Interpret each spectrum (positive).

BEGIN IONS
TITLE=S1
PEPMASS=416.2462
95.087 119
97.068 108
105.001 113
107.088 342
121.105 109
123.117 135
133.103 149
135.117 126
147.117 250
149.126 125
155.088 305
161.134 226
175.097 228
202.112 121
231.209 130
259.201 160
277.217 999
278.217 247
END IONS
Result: Ion formula probably C21H38NO5S+. Estimated probability 0.84. Retention time: 278 s.
Peaks:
  105.001 C3H5O2S+
  123.117 C9H15+
  133.103 C10H13+
  135.117 C10H15+
  147.117 C11H15+
  155.088 C9H15S+
  161.134 C12H17+
  175.097 C8H15O4+
  277.217 C18H29O2+

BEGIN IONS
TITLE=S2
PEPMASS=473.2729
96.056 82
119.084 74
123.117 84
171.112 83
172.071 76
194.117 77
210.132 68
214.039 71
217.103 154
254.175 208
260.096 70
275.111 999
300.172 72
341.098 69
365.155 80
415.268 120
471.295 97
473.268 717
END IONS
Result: Fragments with one fitting formula: 123.117 C9H15+. Retention time: 287 s.

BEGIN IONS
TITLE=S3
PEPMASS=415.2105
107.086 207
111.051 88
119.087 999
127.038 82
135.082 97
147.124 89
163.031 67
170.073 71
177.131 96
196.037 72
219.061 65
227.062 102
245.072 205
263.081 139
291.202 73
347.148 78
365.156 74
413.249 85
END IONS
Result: Ion C24H31O6+, likely [M+H]+ of C24H30O6; structure open. Estimated probability 0.80. Retention time: 325 s.
Peaks:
  107.086 C8H11+
  119.087 C9H11+

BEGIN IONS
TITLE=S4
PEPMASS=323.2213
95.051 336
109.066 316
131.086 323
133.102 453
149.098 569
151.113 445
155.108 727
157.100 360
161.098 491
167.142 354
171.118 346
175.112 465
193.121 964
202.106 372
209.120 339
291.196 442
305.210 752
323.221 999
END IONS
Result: Ion formula C19H31O4+; adduct and structure open. This scan alone may not settle the call. Retention time: 333 s.

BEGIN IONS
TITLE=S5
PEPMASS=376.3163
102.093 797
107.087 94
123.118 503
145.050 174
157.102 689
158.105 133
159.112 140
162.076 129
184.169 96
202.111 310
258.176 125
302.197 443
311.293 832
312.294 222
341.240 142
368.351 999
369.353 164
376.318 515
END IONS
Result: Fragments with one fitting formula: 157.102 C12H13+, 123.118 C9H15+. Retention time: 414 s.

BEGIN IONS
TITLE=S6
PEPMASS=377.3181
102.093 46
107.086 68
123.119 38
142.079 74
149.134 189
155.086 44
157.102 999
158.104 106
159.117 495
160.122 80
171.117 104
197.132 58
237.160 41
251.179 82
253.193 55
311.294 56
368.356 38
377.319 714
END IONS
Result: Ion formula probably C23H46KO+. Another ion of the same compound would help confirm this. Retention time: 429 s.

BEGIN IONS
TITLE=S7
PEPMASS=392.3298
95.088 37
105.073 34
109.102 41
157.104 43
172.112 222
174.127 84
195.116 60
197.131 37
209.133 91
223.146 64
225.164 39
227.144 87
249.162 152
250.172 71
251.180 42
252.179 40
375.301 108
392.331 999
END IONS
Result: Fragments with one fitting formula: 172.112 C12H14N+, 109.102 C8H13+. Retention time: 442 s.

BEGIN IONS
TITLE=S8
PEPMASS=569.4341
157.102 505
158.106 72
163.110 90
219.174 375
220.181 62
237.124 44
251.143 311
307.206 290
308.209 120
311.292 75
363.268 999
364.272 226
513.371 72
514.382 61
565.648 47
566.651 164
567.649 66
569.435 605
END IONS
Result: Fragments with one fitting formula: 157.102 C12H13+. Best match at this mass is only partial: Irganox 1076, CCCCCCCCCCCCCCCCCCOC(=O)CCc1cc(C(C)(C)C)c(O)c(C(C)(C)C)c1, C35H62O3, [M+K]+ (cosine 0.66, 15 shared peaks). Retention time: 493 s.

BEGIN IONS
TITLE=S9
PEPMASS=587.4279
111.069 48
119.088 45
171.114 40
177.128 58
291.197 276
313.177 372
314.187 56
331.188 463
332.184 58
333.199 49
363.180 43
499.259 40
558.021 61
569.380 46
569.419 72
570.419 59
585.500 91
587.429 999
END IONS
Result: Mass differences fit H2O to 569.419. Ranked ion formulas (unconfirmed): C31H59N2O8+ 0.40. Retention time: 530 s.

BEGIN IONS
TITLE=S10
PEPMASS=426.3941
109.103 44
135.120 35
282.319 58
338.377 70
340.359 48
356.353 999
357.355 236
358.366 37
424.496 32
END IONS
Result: Ion formula probably C26H52NO3+. This scan alone may not settle the call. Estimated probability 0.82. Retention time: 570 s.
Peaks:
  338.377 C23H48N+ loss of C3H4O3
  340.359 C22H46NO+ loss of C4H6O2
  356.353 C22H46NO2+ loss of C4H6O

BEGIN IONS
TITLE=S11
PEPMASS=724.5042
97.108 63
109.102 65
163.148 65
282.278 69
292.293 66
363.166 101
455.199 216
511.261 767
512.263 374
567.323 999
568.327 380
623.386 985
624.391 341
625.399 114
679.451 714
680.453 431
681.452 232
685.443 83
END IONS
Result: Mass differences fit C2H7N to 679.451. Fragments with one fitting formula: 109.102 C8H13+. Retention time: 576 s.

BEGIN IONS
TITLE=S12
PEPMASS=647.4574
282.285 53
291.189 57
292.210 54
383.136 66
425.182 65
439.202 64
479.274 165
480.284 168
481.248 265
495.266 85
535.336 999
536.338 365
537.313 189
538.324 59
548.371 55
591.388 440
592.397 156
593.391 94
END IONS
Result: Ion formula probably C42H64O3P+. Retention time: 602 s.

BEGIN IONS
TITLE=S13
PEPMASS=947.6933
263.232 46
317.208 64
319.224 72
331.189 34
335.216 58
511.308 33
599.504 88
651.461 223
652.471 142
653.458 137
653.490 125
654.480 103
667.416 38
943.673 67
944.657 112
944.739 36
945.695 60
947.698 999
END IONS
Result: Tentatively the lipid PI O-43:2 (C52H99O12P, [M+H]+). Retention time: 606 s.

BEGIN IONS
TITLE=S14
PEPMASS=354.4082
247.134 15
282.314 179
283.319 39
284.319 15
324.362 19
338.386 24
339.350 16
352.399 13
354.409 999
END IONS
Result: Ion formula C24H52N+; adduct and structure open. This scan alone may not settle the call. Retention time: 619 s.

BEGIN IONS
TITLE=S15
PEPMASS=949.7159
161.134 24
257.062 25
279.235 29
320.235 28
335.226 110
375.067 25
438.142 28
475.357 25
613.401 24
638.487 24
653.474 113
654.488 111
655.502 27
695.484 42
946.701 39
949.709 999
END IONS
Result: Ion formula probably C57H98NaO9+. Retention time: 631 s.
Peaks:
  638.487 C39H67NaO5+•
  653.474 C39H66NaO6+
  695.484 C41H68NaO7+
  949.709 C57H98NaO9+ precursor

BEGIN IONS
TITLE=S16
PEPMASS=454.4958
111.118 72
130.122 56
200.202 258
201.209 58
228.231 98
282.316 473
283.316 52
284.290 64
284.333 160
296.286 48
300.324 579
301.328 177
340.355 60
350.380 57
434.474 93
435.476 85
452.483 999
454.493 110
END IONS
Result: Ion formula probably C30H64NO+. This scan alone may not settle the call. Retention time: 635 s.

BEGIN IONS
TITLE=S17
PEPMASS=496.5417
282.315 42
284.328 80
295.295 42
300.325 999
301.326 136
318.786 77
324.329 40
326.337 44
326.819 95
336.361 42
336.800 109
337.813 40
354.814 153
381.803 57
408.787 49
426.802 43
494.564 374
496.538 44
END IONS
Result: Ion formula probably C33H70NO+. This scan alone may not settle the call. Retention time: 726 s.

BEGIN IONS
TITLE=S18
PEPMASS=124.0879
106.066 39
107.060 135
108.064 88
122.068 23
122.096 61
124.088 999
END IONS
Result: Fragments with one fitting formula: 107.060 C6H7N2+. Retention time: 733 s.

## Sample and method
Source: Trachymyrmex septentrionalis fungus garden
MS platform: maXis
Extract: dichloromethane:methanol 2:1
Method: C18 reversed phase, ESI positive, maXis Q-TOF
Material: fungus garden
Study: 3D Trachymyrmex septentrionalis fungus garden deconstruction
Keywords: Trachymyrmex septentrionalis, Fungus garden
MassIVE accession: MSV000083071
